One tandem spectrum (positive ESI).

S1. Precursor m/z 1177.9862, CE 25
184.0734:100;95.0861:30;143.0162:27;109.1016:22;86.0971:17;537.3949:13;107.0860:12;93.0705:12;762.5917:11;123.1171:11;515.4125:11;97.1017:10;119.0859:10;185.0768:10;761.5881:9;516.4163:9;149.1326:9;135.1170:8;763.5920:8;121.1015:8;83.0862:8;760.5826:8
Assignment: Fragments with one fitting formula: 119.0859 C9H11+, 109.1016 C8H13+, 107.0860 C8H11+, 97.1017 C7H13+, 95.0861 C7H11+, 93.0705 C7H9+, 86.0971 C5H12N+, 83.0862 C6H11+.

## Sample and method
Source: Mus musculus
Instrument: Thermo Q Exactive Plus Orbitrap
Study design: Mice were orally gavaged weekly for 12 weeks with 50 nm nanoplastic or 500 nm microplastic polystyrene particles, or PBS as control. Liver lipidomics was used to assess changes in hepatic lipid metabolism after particle ingestion.
Time: 12 weeks
Material: liver
Treatment: 500 nm polystyrene microplastic
Dose: 100 mg/kg body weight weekly
Sample metadata: chromatography: None (Direct infusion)
Study: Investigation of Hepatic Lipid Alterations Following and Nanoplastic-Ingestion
